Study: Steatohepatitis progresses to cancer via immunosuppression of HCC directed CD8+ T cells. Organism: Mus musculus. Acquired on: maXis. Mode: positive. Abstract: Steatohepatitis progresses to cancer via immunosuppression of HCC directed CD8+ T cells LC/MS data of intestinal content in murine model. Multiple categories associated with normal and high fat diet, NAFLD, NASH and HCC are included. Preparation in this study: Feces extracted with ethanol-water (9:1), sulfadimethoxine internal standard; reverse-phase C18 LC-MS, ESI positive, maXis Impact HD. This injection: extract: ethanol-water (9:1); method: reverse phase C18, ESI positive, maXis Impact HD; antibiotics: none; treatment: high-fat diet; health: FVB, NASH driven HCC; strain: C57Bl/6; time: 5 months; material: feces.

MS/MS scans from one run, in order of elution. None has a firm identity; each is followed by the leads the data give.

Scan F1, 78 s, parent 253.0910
137.0450 100 C5H5N4O+ (loss of C5H8O3) | 136.0609 28 C4H10NO4+ (loss of C6H3N3) | 99.0427 6 C5H7O2+ (loss of C5H6N4O2) | 138.0479 6 | 117.0561 5 | 86.0987 3 | 194.0953 3 | 116.0680 3
119.0322 2 | 206.0278 2 | 181.0871 2
Assignment: [M+H]+ of C10H12N4O4; best candidate, uncertain: Deoxyinosine, O=c1[nH]cnc2c1ncn2C1CC(O)C(CO)O1. Likely class: Purine nucleosides.
Chance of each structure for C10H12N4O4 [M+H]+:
Deoxyinosine, O=c1[nH]cnc2c1ncn2C1CC(O)C(CO)O1, p=60%
not listed, p=40%

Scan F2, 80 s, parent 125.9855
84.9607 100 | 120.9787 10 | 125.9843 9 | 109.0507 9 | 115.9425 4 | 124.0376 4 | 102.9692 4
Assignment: Likely calcium adduct ion: CaC3H4NO2+.

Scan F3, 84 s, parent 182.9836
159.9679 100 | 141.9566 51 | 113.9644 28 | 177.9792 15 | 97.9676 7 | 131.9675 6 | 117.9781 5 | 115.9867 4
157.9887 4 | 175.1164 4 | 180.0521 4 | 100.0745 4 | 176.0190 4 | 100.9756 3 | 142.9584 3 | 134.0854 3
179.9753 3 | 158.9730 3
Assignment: Reads as inorganic or metal-containing ion.

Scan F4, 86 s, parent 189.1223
189.1220 100 C8H17N2O3+ precursor | 132.1021 59 C6H14NO2+ (loss of C2H3NO) | 143.1166 53 C7H15N2O+ (loss of CH2O2) | 86.0977 28 | 171.1079 11 | 144.1212 9 | 167.1138 8 | 171.0756 6
87.1027 6 | 75.0574 6 | 159.9643 6 | 125.9864 6 | 144.1009 5 C7H14NO2+ (loss of CH3NO) | 177.1106 5 | 143.9792 5 | 144.0304 5
181.8785 4 | 160.0057 4
Assignment: Likely Gly-Leu, CC(C)CC(NC(=O)CN)C(=O)O or a close isomer (C8H16N2O3, [M+H]+). A better scan would help confirm this.
Chance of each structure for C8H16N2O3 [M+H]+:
Gly-Leu, CC(C)CC(NC(=O)CN)C(=O)O, p=75%
Gly-Ile, CCC(C)C(NC(=O)CN)C(=O)O, p=3%
not listed, p=22%

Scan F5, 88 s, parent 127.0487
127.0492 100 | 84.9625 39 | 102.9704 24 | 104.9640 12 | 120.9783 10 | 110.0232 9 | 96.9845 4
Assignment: Tentative composition C5H7N2O2+. A better scan would help confirm this.

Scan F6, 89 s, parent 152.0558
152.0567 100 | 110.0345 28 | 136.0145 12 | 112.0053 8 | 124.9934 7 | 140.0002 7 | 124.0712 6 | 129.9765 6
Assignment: The ion is C5H6N5O+. A better scan would help confirm this.

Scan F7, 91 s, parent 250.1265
204.0858 100 C8H14NO5+ (loss of C2H6O) | 126.0565 63 | 186.0746 35 C8H12NO4+ (loss of C2H8O2) | 144.0636 25 C6H10NO3+ (loss of C4H10O3) | 138.0543 15 C7H8NO2+ (loss of C3H12O4) | 84.0451 10 C4H6NO+ (loss of C6H14O5) | 204.0572 8 | 136.0628 6
242.7499 5 | 205.0906 5 | 223.1295 5 | 169.0904 4 | 228.0491 4 | 168.0590 4 | 143.0061 4 | 203.0352 4
119.0383 4 | 120.9763 4
Assignment: [M+H]+ of C10H19NO6; best candidate, uncertain: CCOC1OC(CO)C(O)C(O)C1NC(C)=O. A better scan would help confirm this.
Chance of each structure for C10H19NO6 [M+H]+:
CCOC1OC(CO)C(O)C(O)C1NC(C)=O, p=61%
COC1OC(CO)C(O)C(OC)C1NC(C)=O, p=3%
not listed, p=36%

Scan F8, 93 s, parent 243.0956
127.0495 100 C5H7N2O2+ from *n1cc(C)c(=O)[nH]c1=O | 117.0544 22 C5H9O3+ from *C1CC(O)C(CO)O1 | 127.0213 3 | 81.0333 3 | 84.0445 3 | 128.0518 2 | 187.1530 2 | 207.1371 2
99.0434 2
Assignment: Likely Thymidine, Cc1cn(C2CC(O)C(CO)O2)c(=O)[nH]c1=O (C10H14N2O5, [M+H]+).
Chance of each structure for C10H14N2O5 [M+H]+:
Thymidine, Cc1cn(C2CC(O)C(CO)O2)c(=O)[nH]c1=O, p=83%
CC=C1C(=O)NC(=O)N1C1CC(O)C(CO)O1, p=4%
not listed, p=13%

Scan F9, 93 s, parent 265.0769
265.0775 100 C10H14N2NaO5+ precursor | 150.0760 55 C5H12NO4+ (loss of C5H2NNaO) | 149.0301 31 C5H6N2NaO2+ (loss of C5H8O3) | 163.0750 10 | 116.0684 9 C5H10NO2+ (loss of C5H4NNaO3) | 87.1009 8 | 215.0993 8 | 246.0767 8
141.0496 8 | 139.0883 7 | 141.0641 7 | 219.1318 7 | 173.1352 7 | 246.0467 7 | 175.9835 6 | 257.1566 6
136.0788 6 | 174.0883 6 C9H13NNaO+ (loss of CHNO4)
Assignment: C10H14N2NaO5+; most likely C10H14N2O5 as [M+Na]+. No structure assigned. This ion alone may not settle the call.

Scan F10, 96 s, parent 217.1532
200.1275 100 C10H18NO3+ (loss of NH3) | 217.1545 87 C10H21N2O3+ precursor | 154.1216 54 C9H16NO+ (loss of CH5NO2) | 100.0721 19 | 129.1136 15 | 101.0814 8 | 142.0643 8 | 132.0999 8 C6H14NO2+ (loss of C4H7NO)
155.9772 8 | 174.1148 8 | 163.0277 7 | 202.0995 7 | 98.0056 7 | 121.0045 7 | 174.0231 7 | 184.1301 7
86.0962 6 C5H12N+ (loss of C5H9NO3) | 124.0773 6
Assignment: C10H21N2O3+; most likely C10H20N2O3 as [M+H]+. No structure assigned. A better scan would help confirm this.
Chance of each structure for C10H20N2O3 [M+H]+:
2-(5-aminopentanoylamino)-3-methylbutanoic acid, CC(C)C(NC(=O)CCCCN)C(=O)O, p=31%
not listed, p=69%

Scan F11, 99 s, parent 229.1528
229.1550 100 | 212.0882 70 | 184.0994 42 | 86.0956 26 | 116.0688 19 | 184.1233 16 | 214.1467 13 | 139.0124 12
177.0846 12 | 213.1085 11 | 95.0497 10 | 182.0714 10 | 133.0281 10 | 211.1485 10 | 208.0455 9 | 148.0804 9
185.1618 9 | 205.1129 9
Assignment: The ion is C11H21N2O3+. A better scan would help confirm this.

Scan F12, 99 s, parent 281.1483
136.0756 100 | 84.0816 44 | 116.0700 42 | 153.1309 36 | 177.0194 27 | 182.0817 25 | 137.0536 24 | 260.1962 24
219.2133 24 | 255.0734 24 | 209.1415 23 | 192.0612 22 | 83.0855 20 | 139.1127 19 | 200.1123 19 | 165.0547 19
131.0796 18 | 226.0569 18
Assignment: Low-mass fragments fit 116.0700 C5H10NO2+, 84.0816 C5H10N+, 83.0855 C6H11+. Often a marker: 84.0816 (lysine or pipecolate immonium); isomers are possible. Formula candidates: C14H21N2O4+ (score 0.11, explains 58%). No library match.

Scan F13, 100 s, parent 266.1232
150.0771 100 C6H8N5+ (loss of C5H8O3) | 266.1222 29 C11H16N5O3+ precursor | 117.0564 13 | 151.0827 13 | 151.0629 12 | 129.1002 12 | 177.0619 9 | 196.0860 9
181.1317 8 | 212.1051 8 | 219.1058 8 | 215.0496 7 | 257.1364 7 | 123.0766 7 C3H11N2O3+ (loss of C8H5N3) | 180.0593 7 | 191.1146 7
152.0718 6 | 201.9592 6
Assignment: C11H16N5O3+; most likely C11H15N5O3 as [M+H]+. No structure assigned. A better scan would help confirm this.
Chance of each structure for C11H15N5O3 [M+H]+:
N6-Methyl-deoxyadenosine, CNc1ncnc2c1ncn2C1CC(O)C(CO)O1, p=25%
2-(hydroxymethyl)-5-(6-imino-3-methylpurin-9-yl)oxolan-3-ol, Cn1cnc(=N)c2ncn(C3CC(O)C(CO)O3)c21, p=10%
2-(hydroxymethyl)-5-(6-imino-1-methylpurin-9-yl)oxolan-3-ol, Cn1cnc2c(ncn2C2CC(O)C(CO)O2)c1=N, p=7%
not listed, p=58%

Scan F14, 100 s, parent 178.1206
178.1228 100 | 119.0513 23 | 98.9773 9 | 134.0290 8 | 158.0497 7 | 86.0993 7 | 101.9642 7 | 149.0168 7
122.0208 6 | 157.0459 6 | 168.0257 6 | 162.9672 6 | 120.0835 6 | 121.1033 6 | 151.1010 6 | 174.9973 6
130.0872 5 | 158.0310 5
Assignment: Tentative composition C11H16NO+. A better scan would help confirm this.

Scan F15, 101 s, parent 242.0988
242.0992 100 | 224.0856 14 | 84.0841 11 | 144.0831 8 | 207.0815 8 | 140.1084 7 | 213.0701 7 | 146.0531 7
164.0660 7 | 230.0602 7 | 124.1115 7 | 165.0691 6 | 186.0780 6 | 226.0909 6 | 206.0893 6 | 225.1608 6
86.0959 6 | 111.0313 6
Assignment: The ion is C9H17NNaO5+. This ion alone may not settle the call.

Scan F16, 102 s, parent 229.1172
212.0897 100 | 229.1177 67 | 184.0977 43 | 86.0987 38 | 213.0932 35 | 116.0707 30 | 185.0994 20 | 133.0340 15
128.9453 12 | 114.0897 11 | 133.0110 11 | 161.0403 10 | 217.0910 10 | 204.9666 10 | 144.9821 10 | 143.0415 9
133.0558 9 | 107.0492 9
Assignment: The ion is C10H17N2O4+. A better scan would help confirm this.

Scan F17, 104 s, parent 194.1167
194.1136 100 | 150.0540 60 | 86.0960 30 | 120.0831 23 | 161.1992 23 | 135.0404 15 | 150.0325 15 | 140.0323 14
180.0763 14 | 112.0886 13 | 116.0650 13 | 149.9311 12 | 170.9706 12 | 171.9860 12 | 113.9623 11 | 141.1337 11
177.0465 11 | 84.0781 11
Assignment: Low-mass fragments fit 86.0960 C5H12N+. Often a marker: 86.0960 (leucine or isoleucine immonium); isomers are possible. Formula: undetermined. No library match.

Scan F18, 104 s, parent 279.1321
279.1306 100 C14H19N2O4+ precursor | 136.0729 57 | 116.0699 56 C5H10NO2+ (loss of C9H9NO2) | 137.0798 14 C5H13O4+ (loss of C9H6N2) | 157.0656 10 | 177.1014 10 C10H13N2O+ (loss of C4H6O3) | 109.0688 9 | 273.7926 9
180.0734 9 | 221.0874 9 | 188.0726 9 | 132.0807 8 C9H10N+ (loss of C5H9NO4) | 104.0574 8 | 130.1075 8 | 228.1502 8 | 110.0704 8
262.1052 8 C14H16NO4+ (loss of NH3) | 214.1369 7
Assignment: Tentatively tyrosyl-proline, NC(Cc1ccc(O)cc1)C(=O)N1CCCC1C(=O)O or a related isomer (C14H18N2O4, [M+H]+).
Chance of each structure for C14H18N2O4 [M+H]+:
tyrosyl-proline, NC(Cc1ccc(O)cc1)C(=O)N1CCCC1C(=O)O, p=33%
not listed, p=67%

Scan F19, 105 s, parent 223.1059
166.0858 100 C9H12NO2+ (loss of C2H3NO) | 223.1068 90 C11H15N2O3+ precursor | 120.0793 69 C8H10N+ (loss of C3H5NO3) | 177.1000 48 C10H13N2O+ (loss of CH2O2) | 205.0875 11 | 86.0941 9 C5H12N+ (loss of C6H3NO3) | 142.0273 7 | 136.0741 7 C8H10NO+ (loss of C3H5NO2)
121.0834 7 | 198.1321 7 | 204.1357 6 | 188.1243 6 | 194.0434 6 | 209.1304 6 | 176.1221 6 | 213.0338 5
159.9832 5 | 167.0886 5
Assignment: Likely Glycyl-phenylalanine, NCC(=O)NC(Cc1ccccc1)C(=O)O or a close isomer (C11H14N2O3, [M+H]+).
Chance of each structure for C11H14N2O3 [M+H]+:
Glycyl-phenylalanine, NCC(=O)NC(Cc1ccccc1)C(=O)O, p=88%
not listed, p=12%

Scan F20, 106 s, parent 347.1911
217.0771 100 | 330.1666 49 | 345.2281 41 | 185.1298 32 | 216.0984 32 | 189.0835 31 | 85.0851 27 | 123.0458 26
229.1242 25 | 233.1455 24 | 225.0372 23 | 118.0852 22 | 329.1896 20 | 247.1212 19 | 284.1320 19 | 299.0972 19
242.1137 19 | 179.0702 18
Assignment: The ion is C14H27N4O6+. A better scan would help confirm this.

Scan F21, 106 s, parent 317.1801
187.0692 100 C7H11N2O4+ (loss of C6H14N2O) | 132.1010 52 C6H14NO2+ (loss of C7H11N3O3) | 189.0882 37 | 201.1224 29 C9H17N2O3+ (loss of C4H8N2O2) | 159.0736 29 C6H11N2O3+ (loss of C7H14N2O2) | 141.0653 28 C6H9N2O2+ (loss of C7H16N2O3) | 300.1352 28 | 317.1830 28 C13H25N4O5+ precursor
203.0993 25 C8H15N2O4+ (loss of C5H10N2O) | 201.0820 24 | 86.0976 23 C5H12N+ | 277.0323 23 | 311.1640 23 | 154.0114 22 C6H4NO4+ (loss of C7H21N3O) | 247.1417 22 | 272.1592 22 C12H22N3O4+ (loss of CH3NO)
161.0856 20 | 300.1691 20
Assignment: C13H25N4O5+; most likely C13H24N4O5 as [M+H]+. No structure assigned. A better scan would help confirm this.

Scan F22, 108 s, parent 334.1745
221.0918 100 C11H13N2O3+ (loss of C6H11NO) | 175.0853 44 C10H11N2O+ (loss of C7H13NO3) | 86.0964 37 C5H12N+ | 203.0804 31 C11H11N2O2+ (loss of C6H13NO2) | 334.1755 24 C17H24N3O4+ precursor | 130.0632 23 C9H8N+ | 136.0753 21 C8H10NO+ (loss of C9H14N2O3) | 297.1152 20
332.1719 17 | 125.0932 17 | 252.1068 16 | 227.1691 16 | 332.2687 15 | 132.0448 15 C8H6NO+ | 148.0700 15 C4H10N3O3+ (loss of C13H14O) | 315.1189 15
319.1313 15 | 185.0710 14 C11H9N2O+ (loss of C6H15NO3)
Assignment: C17H24N3O4+; most likely C17H23N3O4 as [M+H]+. No structure assigned. A better scan would help confirm this.

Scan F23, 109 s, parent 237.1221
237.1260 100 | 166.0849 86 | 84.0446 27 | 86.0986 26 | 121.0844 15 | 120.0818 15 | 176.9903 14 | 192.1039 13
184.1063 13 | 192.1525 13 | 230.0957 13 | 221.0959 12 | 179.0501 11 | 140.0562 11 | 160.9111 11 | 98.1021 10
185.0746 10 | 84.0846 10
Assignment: Low-mass fragments fit 121.0844 C5H13O3+, 84.0446 C4H6NO+. Often a marker: 84.0446 (glutamate or glutamine fragment); isomers are possible. Formula: undetermined. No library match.

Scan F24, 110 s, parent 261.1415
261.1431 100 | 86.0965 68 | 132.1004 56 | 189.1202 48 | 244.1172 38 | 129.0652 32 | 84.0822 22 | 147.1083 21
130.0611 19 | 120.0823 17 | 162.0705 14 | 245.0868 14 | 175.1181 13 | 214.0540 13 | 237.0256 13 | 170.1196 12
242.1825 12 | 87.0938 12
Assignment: The ion is C11H21N2O5+. A better scan would help confirm this.

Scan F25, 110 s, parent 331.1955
217.1163 100 C9H17N2O4+ (loss of C5H10N2O) | 221.0914 54 C11H13N2O3+ (loss of C3H14N2O2) | 175.0843 48 C10H11N2O+ (loss of C4H16N2O4) | 201.0895 41 | 130.0850 38 C6H12NO2+ | 203.1027 36 C8H15N2O4+ (loss of C6H12N2O) | 329.1837 29 | 187.1058 27 C8H15N2O3+ (loss of C6H12N2O2)
129.1030 26 C6H13N2O+ | 211.1396 23 C6H19N4O4+ (loss of C8H8O) | 114.0539 23 C5H8NO2+ | 214.1178 21 C9H16N3O3+ (loss of C5H11NO2) | 227.1738 20 C12H23N2O2+ (loss of C2H4N2O3) | 86.0974 19 C5H12N+ | 158.0617 19 | 104.0543 18
200.1008 18 C8H14N3O3+ (loss of C6H13NO2) | 314.1693 17 C14H24N3O5+ (loss of NH3)
Assignment: C14H27N4O5+; most likely C14H26N4O5 as [M+H]+. No structure assigned. A better scan would help confirm this.
